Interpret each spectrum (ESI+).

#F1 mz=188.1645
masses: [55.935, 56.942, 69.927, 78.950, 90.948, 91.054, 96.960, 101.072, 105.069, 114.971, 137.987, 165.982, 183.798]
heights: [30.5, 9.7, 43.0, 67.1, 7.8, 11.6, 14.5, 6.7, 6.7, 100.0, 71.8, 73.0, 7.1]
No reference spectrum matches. No formula scored well.

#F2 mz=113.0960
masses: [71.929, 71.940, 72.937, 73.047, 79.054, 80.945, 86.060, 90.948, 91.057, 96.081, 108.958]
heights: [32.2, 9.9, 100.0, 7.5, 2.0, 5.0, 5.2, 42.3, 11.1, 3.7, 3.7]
Tentative composition C7H13O+. Some main peaks are unassigned, so the spectrum may be mixed.

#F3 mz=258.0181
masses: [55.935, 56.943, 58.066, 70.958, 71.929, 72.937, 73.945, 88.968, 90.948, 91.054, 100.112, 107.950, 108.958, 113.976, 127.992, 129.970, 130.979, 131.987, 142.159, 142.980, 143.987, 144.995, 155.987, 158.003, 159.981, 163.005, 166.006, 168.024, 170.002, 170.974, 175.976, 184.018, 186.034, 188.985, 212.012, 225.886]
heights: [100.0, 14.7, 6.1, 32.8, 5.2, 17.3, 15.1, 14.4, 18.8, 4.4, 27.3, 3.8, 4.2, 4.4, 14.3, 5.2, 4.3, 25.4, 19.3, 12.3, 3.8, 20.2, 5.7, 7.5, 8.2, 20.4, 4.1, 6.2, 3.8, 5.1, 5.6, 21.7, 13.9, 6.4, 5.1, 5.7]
Reads as inorganic or metal-containing ion. Estimated probability 0.80.

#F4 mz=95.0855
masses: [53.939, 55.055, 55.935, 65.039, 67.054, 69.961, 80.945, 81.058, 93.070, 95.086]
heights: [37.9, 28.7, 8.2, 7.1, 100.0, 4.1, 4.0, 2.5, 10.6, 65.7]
Tentative composition C7H11+. The call may need more than this one scan. Estimated probability 0.74.
Peaks: 55.055 C4H7+ (loss of C3H4) | 65.039 C5H5+ (loss of C2H6) | 67.054 C5H7+ (loss of C2H4) | 95.086 precursor

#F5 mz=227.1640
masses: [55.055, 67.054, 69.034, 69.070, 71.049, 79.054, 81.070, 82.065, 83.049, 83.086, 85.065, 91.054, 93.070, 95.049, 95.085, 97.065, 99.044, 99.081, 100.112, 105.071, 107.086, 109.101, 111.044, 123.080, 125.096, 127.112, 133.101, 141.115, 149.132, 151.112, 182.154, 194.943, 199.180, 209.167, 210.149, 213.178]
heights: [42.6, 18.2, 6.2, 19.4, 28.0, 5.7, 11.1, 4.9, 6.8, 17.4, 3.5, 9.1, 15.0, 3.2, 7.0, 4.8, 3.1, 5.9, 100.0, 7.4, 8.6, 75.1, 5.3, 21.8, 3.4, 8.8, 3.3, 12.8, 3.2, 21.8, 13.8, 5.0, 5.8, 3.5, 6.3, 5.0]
Ion C13H23O3+, likely [M+H]+ of C13H22O3; structure open. Estimated probability 0.94.
Peaks: 55.055 C4H7+ | 67.054 C5H7+ | 69.034 C4H5O+ | 69.070 C5H9+ | 71.049 C4H7O+ | 79.054 C6H7+ | 81.070 C6H9+ | 83.049 C5H7O+ | 83.086 C6H11+ | 91.054 C7H7+ | 93.070 C7H9+ | 95.085 C7H11+ | 97.065 C6H9O+ | 99.081 C6H11O+ | 105.071 C8H9+ | 107.086 C8H11+ | 109.101 C8H13+ | 111.044 C6H7O2+ | 123.080 C8H11O+ | 127.112 C8H15O+ | 151.112 C10H15O+ (loss of C3H8O2)

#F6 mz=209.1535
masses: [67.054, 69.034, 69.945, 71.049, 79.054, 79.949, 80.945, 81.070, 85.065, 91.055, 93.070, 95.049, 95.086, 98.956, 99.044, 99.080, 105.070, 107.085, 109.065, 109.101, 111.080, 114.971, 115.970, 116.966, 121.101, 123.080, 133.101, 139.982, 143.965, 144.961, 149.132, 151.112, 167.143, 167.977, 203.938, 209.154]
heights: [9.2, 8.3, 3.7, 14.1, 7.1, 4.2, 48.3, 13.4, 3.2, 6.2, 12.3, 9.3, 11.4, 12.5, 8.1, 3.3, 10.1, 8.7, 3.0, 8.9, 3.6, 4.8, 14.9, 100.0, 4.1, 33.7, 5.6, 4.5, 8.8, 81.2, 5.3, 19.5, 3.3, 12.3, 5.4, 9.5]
Ion formula C13H21O2+; adduct and structure open. Some main peaks are unassigned, so the spectrum may be mixed.

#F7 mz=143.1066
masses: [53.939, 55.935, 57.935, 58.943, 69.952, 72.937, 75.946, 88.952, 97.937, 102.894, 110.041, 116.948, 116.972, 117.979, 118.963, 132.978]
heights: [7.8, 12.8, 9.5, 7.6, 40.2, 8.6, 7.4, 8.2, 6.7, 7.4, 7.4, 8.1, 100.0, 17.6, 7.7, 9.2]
Ion C8H15O2+, likely [M+H]+ of C8H14O2; structure open. Some main peaks are unassigned, so the spectrum may be mixed.

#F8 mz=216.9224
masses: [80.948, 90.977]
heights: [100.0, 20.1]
Reads as salt cluster ion (C2O2ClF3Na3+). Estimated probability 0.97.
